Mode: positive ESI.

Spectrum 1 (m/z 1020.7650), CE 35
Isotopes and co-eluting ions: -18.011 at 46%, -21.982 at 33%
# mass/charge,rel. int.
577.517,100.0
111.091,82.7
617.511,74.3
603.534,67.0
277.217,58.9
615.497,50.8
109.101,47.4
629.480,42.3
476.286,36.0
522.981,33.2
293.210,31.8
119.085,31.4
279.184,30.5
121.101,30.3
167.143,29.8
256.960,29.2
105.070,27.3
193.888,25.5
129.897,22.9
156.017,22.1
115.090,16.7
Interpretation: By mass alone: 121.101 C9H13+, 119.085 C9H11+, 111.091 C6H11N2+, 109.101 C8H13+, 105.070 C8H9+. Retention time: 8.4 min.

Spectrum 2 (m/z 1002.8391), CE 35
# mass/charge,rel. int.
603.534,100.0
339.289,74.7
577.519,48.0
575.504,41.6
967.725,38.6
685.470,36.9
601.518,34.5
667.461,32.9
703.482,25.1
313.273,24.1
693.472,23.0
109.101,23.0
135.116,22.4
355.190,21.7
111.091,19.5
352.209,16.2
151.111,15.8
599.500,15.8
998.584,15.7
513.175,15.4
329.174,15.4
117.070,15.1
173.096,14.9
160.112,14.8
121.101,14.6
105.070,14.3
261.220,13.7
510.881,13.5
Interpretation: By mass alone: 160.112 C11H14N+, 151.111 C10H15O+, 135.116 C10H15+, 121.101 C9H13+, 117.070 C9H9+, 111.091 C6H11N2+, 109.101 C8H13+, 105.070 C8H9+. Retention time: 8.7 min.

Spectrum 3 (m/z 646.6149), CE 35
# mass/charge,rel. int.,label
89.060,100.0,
133.086,67.6,
177.112,30.4,
280.263,23.4,C18H34NO+
87.044,19.3,C4H7O2+
408.384,17.3,
369.351,16.7,
85.101,16.0,C6H13+
90.063,15.3,
628.602,13.8,C42H78NO2+ (H2O lost)
298.275,12.0,C18H36NO2+
262.252,10.3,C18H32N+
83.085,10.2,C6H11+
134.089,9.6,
97.101,9.5,C7H13+
234.193,8.4,
117.091,7.4,C6H13O2+
460.283,7.3,
291.242,7.0,
221.138,6.7,
509.083,6.6,
178.115,6.5,
98.104,6.4,
94.026,6.3,
519.029,6.3,
548.660,6.2,
208.014,6.1,
152.154,5.9,
Interpretation: Best ion formula, uncertain: C42H80NO3+. Retention time: 8.9 min.

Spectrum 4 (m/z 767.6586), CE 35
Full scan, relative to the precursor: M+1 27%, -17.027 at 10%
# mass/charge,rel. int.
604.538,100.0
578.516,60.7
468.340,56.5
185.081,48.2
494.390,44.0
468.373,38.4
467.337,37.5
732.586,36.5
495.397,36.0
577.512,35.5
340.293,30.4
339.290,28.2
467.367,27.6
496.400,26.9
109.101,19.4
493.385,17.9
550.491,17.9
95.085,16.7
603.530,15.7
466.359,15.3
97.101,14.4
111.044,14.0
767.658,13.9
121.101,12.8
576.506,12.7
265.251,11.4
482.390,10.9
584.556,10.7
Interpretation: By mass alone: 121.101 C9H13+, 111.044 C6H7O2+, 109.101 C8H13+, 97.101 C7H13+, 95.085 C7H11+. Retention time: 8.9 min.

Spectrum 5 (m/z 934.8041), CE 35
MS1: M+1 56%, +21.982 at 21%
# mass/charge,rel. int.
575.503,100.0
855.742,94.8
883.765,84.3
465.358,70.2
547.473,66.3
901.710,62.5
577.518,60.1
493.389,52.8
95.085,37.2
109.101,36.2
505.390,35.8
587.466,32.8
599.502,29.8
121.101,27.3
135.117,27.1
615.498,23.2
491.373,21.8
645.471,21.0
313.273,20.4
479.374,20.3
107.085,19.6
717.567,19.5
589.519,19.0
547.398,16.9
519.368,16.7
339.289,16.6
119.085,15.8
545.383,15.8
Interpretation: By mass alone: 135.117 C10H15+, 121.101 C9H13+, 119.085 C9H11+, 109.101 C8H13+, 107.085 C8H11+, 95.085 C7H11+. Retention time: 8.9 min.

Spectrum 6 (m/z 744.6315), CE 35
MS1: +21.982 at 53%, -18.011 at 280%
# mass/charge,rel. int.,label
471.368,100.0,C27H51O6+
551.503,74.6,C35H67O4+
313.274,60.0,C19H37O3+
95.085,9.2,C7H11+
367.285,9.1,C22H39O4+
381.301,7.7,
239.237,7.0,C16H31O+
185.117,6.5,C10H17O3+
89.060,5.4,
83.085,5.3,C6H11+
109.101,5.3,C8H13+
709.593,4.2,C43H81O7+ (H2O + NH3 lost)
215.128,4.1,C11H19O4+
97.101,4.0,
133.086,3.6,
143.070,3.6,
85.101,3.5,
111.080,2.9,
470.356,2.9,
423.349,2.8,
123.117,2.6,
727.558,2.5,
395.317,2.5,
453.356,2.3,
297.206,2.3,
553.513,2.2,
443.333,2.1,
Interpretation: [M+NH4]+ of C43H82O8; a weak lead is CCCCCCCCCCCCCCCC(=O)OC(CO)COCC(COC(=O)CCCC)OC(=O)CCCCCCCCCCCCCCC or something close to it. Retention time: 9.0 min.

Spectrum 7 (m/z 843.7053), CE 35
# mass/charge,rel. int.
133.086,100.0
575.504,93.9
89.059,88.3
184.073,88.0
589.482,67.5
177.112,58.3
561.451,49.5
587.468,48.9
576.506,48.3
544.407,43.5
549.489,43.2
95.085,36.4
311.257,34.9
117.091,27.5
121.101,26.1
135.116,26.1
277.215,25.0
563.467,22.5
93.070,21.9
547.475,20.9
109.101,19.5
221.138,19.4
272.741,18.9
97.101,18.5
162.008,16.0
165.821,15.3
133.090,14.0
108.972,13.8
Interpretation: By mass alone: 135.116 C10H15+, 133.086 C6H13O3+, 121.101 C9H13+, 117.091 C6H13O2+, 109.101 C8H13+, 97.101 C7H13+, 95.085 C7H11+, 93.070 C7H9+, 89.059 C4H9O2+. The spectrum may be mixed. Retention time: 9.0 min.

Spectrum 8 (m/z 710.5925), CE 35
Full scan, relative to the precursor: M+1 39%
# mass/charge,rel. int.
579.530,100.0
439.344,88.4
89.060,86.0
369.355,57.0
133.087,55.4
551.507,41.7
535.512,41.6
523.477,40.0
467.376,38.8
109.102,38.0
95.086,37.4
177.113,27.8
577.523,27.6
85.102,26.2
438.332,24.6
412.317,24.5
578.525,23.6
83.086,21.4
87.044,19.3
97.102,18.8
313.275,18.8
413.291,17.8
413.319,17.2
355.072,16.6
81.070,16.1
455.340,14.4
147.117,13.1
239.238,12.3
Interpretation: Best ion formula, uncertain: C42H80NO7+. Retention time: 9.0 min.

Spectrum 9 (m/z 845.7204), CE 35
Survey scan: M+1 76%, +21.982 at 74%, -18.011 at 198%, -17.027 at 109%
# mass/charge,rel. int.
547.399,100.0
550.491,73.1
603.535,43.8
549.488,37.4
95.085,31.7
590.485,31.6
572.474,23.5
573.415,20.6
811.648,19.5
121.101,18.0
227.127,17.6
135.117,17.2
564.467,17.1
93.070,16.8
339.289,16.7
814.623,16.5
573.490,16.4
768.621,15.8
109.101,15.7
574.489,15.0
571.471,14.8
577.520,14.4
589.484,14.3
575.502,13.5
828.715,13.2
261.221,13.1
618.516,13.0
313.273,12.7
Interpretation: Best ion formula, uncertain: C48H97N2O9+. This spectrum alone may not be enough to confirm it. Retention time: 9.2 min.

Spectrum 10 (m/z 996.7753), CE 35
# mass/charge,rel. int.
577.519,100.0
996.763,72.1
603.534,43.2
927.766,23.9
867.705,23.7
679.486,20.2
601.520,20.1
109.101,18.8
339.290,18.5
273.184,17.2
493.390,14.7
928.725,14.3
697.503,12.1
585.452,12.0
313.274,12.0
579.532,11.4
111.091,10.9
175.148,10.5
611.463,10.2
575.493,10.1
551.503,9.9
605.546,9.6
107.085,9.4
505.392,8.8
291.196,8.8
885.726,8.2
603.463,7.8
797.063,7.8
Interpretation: By mass alone: 111.091 C6H11N2+, 109.101 C8H13+, 107.085 C8H11+. Retention time: 9.3 min.

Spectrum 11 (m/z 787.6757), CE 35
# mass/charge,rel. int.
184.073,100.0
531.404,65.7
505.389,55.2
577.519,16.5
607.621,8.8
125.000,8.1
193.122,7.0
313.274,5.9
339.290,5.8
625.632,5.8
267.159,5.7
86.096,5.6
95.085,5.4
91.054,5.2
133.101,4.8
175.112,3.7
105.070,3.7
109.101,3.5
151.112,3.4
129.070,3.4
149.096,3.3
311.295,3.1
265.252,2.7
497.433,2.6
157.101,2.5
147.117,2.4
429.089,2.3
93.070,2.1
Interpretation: By mass alone: 95.085 C7H11+, 91.054 C7H7+, 86.096 C5H12N+. Retention time: 9.4 min.

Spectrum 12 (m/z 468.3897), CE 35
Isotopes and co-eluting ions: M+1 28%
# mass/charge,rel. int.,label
89.060,100.0,
133.086,37.5,
87.044,25.9,C4H7O2+
90.063,23.4,
71.085,14.2,C5H11+
85.101,12.3,C6H13+
73.028,12.2,C3H5O2+
285.182,11.7,
117.091,11.1,C6H13O2+
85.956,10.7,
328.352,10.5,
177.111,10.1,
176.812,9.8,
Interpretation: Best ion formula, uncertain: C24H54NO7+. This spectrum alone may not be enough to confirm it. Retention time: 9.6 min.
Ranked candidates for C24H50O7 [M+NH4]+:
- CCCCCCCCCCOCC(C)OCC(C)OCCOCCOCCOCCO (in silico), p=11%
- other, p=89%

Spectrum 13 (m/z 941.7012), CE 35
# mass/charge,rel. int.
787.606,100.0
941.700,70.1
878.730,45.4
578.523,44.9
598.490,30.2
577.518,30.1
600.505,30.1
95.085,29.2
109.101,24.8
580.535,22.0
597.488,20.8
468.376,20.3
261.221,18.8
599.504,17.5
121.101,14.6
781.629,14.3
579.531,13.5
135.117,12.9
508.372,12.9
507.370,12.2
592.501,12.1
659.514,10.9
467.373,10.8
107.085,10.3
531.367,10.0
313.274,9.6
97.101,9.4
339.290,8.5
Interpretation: By mass alone: 135.117 C10H15+, 121.101 C9H13+, 109.101 C8H13+, 107.085 C8H11+, 97.101 C7H13+, 95.085 C7H11+. The spectrum may be mixed. Retention time: 9.8 min.

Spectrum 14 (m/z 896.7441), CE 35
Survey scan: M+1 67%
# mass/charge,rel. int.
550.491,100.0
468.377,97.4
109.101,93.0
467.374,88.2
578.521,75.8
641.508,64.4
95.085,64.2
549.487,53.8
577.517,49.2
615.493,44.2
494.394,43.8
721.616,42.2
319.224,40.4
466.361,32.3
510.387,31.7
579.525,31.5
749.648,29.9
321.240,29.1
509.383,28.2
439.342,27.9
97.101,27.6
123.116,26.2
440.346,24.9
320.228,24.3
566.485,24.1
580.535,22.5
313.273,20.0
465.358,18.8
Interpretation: By mass alone: 123.116 C9H15+, 109.101 C8H13+, 97.101 C7H13+, 95.085 C7H11+. Retention time: 11.2 min.

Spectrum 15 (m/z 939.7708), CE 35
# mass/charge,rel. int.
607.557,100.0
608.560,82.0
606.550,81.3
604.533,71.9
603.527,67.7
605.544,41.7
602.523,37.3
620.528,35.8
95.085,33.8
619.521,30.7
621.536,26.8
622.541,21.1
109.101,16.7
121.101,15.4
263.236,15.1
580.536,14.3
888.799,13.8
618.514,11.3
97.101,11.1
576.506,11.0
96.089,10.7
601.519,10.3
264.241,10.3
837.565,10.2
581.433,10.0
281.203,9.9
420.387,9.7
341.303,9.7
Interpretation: By mass alone: 121.101 C9H13+, 109.101 C8H13+, 97.101 C7H13+, 95.085 C7H11+. The spectrum may be mixed. Retention time: 11.2 min.

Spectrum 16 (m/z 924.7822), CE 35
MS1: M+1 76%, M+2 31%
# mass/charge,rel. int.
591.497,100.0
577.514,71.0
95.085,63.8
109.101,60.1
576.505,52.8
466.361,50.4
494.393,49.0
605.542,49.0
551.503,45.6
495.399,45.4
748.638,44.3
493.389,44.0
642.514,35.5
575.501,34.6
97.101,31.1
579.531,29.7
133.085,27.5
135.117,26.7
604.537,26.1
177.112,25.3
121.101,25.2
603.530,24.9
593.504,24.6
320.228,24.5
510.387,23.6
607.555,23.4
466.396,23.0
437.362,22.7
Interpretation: By mass alone: 135.117 C10H15+, 133.085 C6H13O3+, 121.101 C9H13+, 109.101 C8H13+, 97.101 C7H13+, 95.085 C7H11+. Retention time: 11.2 min.

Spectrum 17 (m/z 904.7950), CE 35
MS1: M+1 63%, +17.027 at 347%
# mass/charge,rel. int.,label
589.519,100.0,C38H69O4+
605.514,92.5,C38H69O5+
587.504,48.2,C38H67O4+
603.534,43.2,C39H71O4+
617.514,39.6,C39H69O5+
591.535,33.2,C38H71O4+
619.530,30.7,C39H71O5+
601.519,27.7,C39H69O4+
95.085,26.2,C7H11+
121.101,18.2,C9H13+
339.289,17.0,C21H39O3+
109.101,16.4,C8H13+
493.390,16.2,
135.117,15.7,C10H15+
477.394,15.6,C30H53O4+
97.101,12.3,C7H13+
93.070,11.9,C7H9+
479.373,11.3,C29H51O5+
133.086,10.9,
869.757,9.7,C56H101O6+ (H2O + NH3 lost)
123.117,9.1,C9H15+
631.530,8.3,C40H71O5+
149.132,7.8,C11H17+
107.085,7.7,C8H11+
463.379,7.2,
575.502,7.0,C37H67O4+
599.502,6.7,
261.221,6.3,C18H29O+
Interpretation: C56H106NO7+; most likely C56H102O7 as [M+NH4]+. No structure assigned. Retention time: 11.3 min.

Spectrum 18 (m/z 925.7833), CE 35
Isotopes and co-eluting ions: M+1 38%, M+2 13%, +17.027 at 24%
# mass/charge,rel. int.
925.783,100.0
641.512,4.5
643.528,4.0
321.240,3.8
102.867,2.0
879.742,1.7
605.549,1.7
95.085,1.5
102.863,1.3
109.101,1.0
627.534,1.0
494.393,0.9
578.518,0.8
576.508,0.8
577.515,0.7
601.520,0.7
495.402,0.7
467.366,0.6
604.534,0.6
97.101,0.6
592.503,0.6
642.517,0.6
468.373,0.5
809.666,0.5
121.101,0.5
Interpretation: Losses from the precursor: C2H6O to 879.742. By mass alone: 121.101 C9H13+, 109.101 C8H13+, 97.101 C7H13+, 95.085 C7H11+. Retention time: 11.3 min.

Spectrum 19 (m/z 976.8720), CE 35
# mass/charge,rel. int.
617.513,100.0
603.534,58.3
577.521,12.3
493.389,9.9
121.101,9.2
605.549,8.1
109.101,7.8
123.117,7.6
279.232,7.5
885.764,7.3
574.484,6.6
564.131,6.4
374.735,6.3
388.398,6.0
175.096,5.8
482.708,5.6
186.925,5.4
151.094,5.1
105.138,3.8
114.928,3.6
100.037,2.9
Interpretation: By mass alone: 123.117 C9H15+, 121.101 C9H13+, 109.101 C8H13+. The spectrum may be mixed. Retention time: 11.3 min.

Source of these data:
Organism or sample type: Homo sapiens
Mass spectrometer: Obitrap ID-X Tribrid
Material: tibial bone
Method: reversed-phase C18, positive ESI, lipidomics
Time: 2-10 days (fresh, pre-placement)
Decomposition stage: Fresh
Clinical group: deceased body donor
Study: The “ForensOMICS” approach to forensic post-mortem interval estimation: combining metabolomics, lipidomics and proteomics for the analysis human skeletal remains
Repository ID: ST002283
